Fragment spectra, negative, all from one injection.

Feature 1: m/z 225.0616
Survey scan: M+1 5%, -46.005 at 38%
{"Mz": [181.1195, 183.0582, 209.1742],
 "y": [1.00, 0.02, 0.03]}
Best ion formula, uncertain: C7H13O8-. Another ion of the same compound would help confirm this. Some main peaks are unassigned, so the spectrum may be mixed. Retention 24.1 min. Collision energy 35.

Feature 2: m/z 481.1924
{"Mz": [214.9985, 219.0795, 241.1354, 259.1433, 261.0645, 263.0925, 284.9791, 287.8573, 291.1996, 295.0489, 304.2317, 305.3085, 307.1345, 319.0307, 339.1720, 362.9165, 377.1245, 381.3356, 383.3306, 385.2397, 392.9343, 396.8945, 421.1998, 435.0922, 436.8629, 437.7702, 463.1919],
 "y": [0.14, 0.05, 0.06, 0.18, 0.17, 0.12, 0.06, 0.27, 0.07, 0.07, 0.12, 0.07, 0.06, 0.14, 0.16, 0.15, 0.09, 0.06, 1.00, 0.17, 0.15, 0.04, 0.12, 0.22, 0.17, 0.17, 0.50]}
Best ion formula, uncertain: C20H33O13-. This scan alone may not settle the call. Some main peaks are unassigned, so the spectrum may be mixed. The spectrum may be mixed. Retention 24.2 min. Collision energy 35.

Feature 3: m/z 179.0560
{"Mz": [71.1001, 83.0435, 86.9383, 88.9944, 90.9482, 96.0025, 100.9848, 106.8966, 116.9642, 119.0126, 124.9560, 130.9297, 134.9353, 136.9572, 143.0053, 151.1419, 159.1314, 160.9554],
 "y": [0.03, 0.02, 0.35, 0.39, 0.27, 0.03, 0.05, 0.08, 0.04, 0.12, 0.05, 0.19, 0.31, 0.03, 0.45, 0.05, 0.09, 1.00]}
Best ion formula, uncertain: C6H11O6-. Some main peaks are unassigned, so the spectrum may be mixed. The spectrum may be mixed. Retention 24.4 min. Collision energy 35.

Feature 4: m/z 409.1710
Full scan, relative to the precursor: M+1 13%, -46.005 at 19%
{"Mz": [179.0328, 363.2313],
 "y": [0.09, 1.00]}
Best ion formula, uncertain: C17H29O11-. This scan alone may not settle the call. Some main peaks are unassigned, so the spectrum may be mixed. Retention 24.5 min. Collision energy 35.

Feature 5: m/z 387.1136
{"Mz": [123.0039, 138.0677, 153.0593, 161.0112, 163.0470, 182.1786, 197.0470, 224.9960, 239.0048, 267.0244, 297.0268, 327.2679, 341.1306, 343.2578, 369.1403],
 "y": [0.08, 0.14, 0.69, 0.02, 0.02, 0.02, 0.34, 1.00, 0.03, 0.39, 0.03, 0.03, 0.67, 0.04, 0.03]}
Best ion formula, uncertain: C13H23O13-. Another ion of the same compound would help confirm this. Some main peaks are unassigned, so the spectrum may be mixed. The spectrum may be mixed. Retention 24.5 min. Collision energy 35.

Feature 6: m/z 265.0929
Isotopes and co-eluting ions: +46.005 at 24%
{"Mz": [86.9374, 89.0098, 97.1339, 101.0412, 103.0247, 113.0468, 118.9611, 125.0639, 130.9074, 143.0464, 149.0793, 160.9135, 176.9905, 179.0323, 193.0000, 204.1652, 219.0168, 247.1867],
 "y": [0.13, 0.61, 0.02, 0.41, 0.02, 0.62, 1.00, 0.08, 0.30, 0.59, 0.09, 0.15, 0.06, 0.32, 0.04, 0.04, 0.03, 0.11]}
Best ion formula, uncertain: C10H17O8-. This scan alone may not settle the call. Some main peaks are unassigned, so the spectrum may be mixed. Retention 24.6 min. Collision energy 35.

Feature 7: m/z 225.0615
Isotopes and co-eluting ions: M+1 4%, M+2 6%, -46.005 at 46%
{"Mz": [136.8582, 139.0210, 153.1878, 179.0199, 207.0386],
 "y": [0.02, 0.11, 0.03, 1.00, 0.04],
 "ion": ["", "", "", "C5H7O7-", ""]}
Best ion formula, uncertain: C7H13O8-. This scan alone may not settle the call. Retention 24.7 min. Collision energy 35.

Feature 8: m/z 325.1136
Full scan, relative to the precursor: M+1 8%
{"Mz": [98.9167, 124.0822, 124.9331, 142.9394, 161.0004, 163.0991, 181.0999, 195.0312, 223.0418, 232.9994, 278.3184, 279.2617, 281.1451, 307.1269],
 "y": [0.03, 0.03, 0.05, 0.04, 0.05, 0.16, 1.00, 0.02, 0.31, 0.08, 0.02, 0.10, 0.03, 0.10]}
Best ion formula, uncertain: C12H21O10-. This scan alone may not settle the call. Some main peaks are unassigned, so the spectrum may be mixed. Retention 24.7 min. Collision energy 35.

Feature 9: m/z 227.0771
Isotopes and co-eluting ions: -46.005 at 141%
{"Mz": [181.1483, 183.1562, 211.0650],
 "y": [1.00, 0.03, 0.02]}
Best ion formula, uncertain: C7H15O8-. Another ion of the same compound would help confirm this. Some main peaks are unassigned, so the spectrum may be mixed. Retention 24.8 min. Collision energy 35.

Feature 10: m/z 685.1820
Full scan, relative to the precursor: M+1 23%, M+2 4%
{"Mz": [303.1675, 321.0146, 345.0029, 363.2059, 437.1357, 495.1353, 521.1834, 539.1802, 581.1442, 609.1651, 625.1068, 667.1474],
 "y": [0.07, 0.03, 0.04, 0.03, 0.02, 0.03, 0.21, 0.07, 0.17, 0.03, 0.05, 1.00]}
Tentative formulas, best first: C20H38N4O20P-, score 0.49. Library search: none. Retention 24.8 min. Collision energy 35.

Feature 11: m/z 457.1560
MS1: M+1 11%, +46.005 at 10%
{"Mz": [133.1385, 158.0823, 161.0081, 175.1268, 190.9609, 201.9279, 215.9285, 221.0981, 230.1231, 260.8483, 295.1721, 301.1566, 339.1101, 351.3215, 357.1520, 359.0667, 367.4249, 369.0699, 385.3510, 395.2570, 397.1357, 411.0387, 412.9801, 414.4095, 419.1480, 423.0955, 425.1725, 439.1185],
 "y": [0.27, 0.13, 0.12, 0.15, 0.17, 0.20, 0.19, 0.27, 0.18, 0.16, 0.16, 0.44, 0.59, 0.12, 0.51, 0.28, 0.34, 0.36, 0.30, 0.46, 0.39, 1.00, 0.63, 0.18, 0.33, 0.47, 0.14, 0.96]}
Best ion formula, uncertain: C17H29O14-. Some main peaks are unassigned, so the spectrum may be mixed. Retention 25.0 min. Collision energy 35.

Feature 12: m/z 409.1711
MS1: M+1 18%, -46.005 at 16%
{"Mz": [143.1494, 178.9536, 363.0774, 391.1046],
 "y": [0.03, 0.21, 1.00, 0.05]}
Ion formula C17H29O11-; adduct and structure open. This scan alone may not settle the call. Some main peaks are unassigned, so the spectrum may be mixed. Retention 25.0 min. Collision energy 35.

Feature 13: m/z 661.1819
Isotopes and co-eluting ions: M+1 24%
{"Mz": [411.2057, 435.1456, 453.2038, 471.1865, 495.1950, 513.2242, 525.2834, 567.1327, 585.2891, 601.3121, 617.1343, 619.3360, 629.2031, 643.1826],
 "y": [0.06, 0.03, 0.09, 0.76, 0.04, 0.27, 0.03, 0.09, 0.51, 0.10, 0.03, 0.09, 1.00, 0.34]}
Best ion formula, uncertain: C22H36F3O19-. Another ion of the same compound would help confirm this. Some main peaks are unassigned, so the spectrum may be mixed. Retention 25.1 min. Collision energy 35.

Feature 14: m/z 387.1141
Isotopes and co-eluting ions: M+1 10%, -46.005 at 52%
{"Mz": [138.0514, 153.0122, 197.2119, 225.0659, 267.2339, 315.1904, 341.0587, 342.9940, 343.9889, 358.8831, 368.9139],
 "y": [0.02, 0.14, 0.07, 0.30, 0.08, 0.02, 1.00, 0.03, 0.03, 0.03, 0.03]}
Best ion formula, uncertain: C13H23O13-. This scan alone may not settle the call. Some main peaks are unassigned, so the spectrum may be mixed. Retention 25.2 min. Collision energy 35.

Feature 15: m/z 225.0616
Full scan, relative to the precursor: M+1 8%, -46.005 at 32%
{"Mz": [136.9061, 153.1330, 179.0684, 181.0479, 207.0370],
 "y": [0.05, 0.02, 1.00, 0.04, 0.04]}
Best ion formula, uncertain: C7H13O8-. This scan alone may not settle the call. Some main peaks are unassigned, so the spectrum may be mixed. Retention 25.2 min. Collision energy 35.

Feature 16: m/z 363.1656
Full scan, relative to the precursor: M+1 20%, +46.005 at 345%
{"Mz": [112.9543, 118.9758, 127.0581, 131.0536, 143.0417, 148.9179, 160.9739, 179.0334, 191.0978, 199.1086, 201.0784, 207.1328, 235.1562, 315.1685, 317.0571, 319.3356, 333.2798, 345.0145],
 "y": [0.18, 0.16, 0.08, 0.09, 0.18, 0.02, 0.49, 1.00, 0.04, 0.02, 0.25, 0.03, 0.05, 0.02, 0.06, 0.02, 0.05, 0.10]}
Best ion formula, uncertain: C16H27O9-. Another ion of the same compound would help confirm this. Retention 25.6 min. Collision energy 35.

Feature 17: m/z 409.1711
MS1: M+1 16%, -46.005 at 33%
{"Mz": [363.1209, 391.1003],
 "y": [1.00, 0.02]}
Best ion formula, uncertain: C17H29O11-. This scan alone may not settle the call. Some main peaks are unassigned, so the spectrum may be mixed. Retention 25.6 min. Collision energy 35.

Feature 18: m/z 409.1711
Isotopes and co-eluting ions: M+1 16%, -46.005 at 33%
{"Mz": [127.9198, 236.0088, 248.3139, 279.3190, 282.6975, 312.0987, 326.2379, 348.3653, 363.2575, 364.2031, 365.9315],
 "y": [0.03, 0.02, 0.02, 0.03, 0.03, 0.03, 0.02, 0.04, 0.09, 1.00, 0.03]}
Best ion formula, uncertain: C17H29O11-. This scan alone may not settle the call. Some main peaks are unassigned, so the spectrum may be mixed. Retention 25.6 min. Collision energy 35.

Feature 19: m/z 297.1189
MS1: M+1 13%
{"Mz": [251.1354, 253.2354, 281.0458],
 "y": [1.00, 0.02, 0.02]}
Best ion formula, uncertain: C11H21O9-. This scan alone may not settle the call. Some main peaks are unassigned, so the spectrum may be mixed. Retention 25.7 min. Collision energy 35.

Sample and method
Listed for the study as a whole: Petroselinum crispum, blank sample
MS platform: LTQ-FT (Thermo Fisher Scientific)
Sample metadata: cultivar: Paramount; organism: Petroselinum crispum; treatment: greenhouse grown; tissue: shoot
Project: LC-MS analysis of parsley
